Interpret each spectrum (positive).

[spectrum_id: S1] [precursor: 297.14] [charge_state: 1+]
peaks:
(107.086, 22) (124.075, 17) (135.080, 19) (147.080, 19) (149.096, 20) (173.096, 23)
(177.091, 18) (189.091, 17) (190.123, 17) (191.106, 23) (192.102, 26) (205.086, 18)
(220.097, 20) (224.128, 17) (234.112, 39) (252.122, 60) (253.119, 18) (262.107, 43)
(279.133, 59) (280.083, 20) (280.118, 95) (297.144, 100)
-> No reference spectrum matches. No confident formula. Small ions: 107.086 C8H11+. Observed at 175 s.

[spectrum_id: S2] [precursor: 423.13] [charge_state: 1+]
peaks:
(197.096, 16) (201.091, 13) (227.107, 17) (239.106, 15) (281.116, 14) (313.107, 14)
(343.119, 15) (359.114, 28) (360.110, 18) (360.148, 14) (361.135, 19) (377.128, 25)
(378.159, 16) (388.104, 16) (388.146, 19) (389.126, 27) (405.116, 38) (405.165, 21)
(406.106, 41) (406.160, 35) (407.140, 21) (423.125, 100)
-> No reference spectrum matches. No confident formula. Observed at 175 s.

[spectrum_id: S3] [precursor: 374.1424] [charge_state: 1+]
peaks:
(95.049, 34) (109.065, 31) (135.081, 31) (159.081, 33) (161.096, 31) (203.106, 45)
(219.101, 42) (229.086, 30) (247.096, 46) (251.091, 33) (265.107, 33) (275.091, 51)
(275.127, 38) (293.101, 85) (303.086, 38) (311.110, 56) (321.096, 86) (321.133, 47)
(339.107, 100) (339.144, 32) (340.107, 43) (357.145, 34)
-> Reads as calcium adduct ion (CaC16H30O5S+). (p = 0.52). Observed at 176 s.

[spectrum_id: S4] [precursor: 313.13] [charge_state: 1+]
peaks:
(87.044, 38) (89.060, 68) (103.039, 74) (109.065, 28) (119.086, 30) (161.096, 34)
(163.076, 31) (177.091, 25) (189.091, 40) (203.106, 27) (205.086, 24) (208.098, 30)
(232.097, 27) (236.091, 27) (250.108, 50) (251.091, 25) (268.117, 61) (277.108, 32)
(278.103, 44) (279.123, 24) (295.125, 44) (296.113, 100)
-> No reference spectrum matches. No confident formula. Small ions: 119.086 C9H11+, 103.039 C4H7O3+, 89.060 C4H9O2+, 87.044 C4H7O2+. Possible markers: 89.060 (polyethylene glycol unit). Observed at 176 s.

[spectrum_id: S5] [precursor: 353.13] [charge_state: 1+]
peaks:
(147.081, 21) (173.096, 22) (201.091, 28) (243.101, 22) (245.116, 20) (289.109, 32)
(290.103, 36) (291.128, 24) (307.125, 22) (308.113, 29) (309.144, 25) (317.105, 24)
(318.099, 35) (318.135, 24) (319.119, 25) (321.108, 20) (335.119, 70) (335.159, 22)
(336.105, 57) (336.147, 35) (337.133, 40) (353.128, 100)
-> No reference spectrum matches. No confident formula. Observed at 177 s.

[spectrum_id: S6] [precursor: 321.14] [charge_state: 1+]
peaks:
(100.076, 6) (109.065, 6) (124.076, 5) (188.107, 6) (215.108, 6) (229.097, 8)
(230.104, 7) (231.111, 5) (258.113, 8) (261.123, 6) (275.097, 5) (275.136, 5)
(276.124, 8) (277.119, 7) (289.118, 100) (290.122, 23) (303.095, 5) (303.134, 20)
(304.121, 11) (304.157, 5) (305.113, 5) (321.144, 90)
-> Reads as metal adduct ion. (p = 0.57). Observed at 178 s.

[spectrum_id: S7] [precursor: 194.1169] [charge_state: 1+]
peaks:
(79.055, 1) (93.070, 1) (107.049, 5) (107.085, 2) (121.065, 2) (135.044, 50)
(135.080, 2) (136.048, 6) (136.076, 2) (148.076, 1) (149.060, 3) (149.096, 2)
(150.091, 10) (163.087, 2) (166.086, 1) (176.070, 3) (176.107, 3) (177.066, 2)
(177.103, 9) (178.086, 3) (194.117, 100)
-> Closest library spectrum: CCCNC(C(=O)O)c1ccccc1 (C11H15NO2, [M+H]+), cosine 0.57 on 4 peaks; too weak to name it. No confident formula. Observed at 178 s.

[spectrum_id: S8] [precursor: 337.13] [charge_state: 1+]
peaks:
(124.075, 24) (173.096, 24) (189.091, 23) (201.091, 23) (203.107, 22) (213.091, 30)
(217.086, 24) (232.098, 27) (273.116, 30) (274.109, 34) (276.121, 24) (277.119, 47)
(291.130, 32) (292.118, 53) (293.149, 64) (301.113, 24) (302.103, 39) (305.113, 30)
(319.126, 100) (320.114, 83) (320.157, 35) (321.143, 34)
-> Reads as metal adduct ion. (p = 0.65). Observed at 178 s.

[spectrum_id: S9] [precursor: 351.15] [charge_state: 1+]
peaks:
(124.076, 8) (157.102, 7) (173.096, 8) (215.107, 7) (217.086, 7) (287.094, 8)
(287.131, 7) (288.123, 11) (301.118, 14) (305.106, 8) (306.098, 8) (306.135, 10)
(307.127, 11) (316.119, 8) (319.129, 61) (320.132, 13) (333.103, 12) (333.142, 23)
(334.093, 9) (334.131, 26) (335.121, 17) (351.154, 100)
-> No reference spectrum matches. No confident formula. Small ions: 157.102 C12H13+. Observed at 179 s.

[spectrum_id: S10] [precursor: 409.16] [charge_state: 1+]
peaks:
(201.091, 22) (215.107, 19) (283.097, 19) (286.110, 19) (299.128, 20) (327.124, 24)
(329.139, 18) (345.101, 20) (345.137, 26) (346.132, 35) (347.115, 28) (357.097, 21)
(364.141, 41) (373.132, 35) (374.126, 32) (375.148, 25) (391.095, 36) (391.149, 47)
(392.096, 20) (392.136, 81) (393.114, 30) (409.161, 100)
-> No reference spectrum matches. No confident formula. Observed at 180 s.

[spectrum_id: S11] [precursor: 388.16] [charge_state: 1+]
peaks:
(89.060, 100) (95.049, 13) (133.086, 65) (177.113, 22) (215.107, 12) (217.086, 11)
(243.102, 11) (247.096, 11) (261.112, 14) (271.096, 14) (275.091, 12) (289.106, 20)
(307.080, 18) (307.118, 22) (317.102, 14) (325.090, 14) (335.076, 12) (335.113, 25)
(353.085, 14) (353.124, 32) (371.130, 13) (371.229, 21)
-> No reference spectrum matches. No confident formula. Small ions: 89.060 C4H9O2+. Possible markers: 89.060 (polyethylene glycol unit). Observed at 180 s.

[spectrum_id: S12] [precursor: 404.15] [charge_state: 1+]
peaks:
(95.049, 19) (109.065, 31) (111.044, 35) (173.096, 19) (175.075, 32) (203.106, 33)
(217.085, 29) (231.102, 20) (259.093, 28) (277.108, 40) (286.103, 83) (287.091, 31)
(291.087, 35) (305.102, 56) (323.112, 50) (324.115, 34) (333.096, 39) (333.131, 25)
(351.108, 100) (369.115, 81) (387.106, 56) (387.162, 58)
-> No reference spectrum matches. No confident formula. Observed at 180 s.

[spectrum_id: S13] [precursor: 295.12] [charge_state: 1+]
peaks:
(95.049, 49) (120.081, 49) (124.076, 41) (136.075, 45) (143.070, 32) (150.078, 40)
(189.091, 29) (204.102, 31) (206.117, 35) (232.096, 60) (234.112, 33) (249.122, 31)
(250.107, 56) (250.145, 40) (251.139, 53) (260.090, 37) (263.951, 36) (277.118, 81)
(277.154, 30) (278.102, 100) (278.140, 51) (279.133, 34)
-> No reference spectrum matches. No confident formula. Small ions: 120.081 C8H10N+. Possible markers: 120.081 (phenylalanine immonium). Observed at 181 s.

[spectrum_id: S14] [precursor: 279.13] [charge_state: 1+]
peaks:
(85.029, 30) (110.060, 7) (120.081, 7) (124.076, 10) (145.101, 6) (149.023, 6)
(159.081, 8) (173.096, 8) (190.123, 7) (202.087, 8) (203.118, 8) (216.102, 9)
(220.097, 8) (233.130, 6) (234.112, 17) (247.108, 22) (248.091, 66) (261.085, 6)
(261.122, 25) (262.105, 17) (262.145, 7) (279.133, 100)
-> Reads as calcium adduct ion (CaC11H27O3S+). (p = 0.53). Observed at 181 s.

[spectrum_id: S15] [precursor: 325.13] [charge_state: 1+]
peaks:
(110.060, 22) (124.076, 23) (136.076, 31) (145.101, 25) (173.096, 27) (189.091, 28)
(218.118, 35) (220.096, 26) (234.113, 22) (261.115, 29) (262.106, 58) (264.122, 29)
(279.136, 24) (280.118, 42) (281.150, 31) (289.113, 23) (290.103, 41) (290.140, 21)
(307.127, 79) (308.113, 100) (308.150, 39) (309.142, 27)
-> Reads as calcium adduct ion (CaC13H26O5Na+). (p = 0.71). Observed at 181 s.

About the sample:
Source given for the study: environmental samples
Acquired on: Q Exactive
Preparation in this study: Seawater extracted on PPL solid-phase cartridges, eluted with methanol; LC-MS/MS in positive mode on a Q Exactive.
Extract: PPL solid-phase extraction
Material: seawater dissolved organic matter
Method: positive mode
Title: Marine DOM Hawaii K-Bay Survey
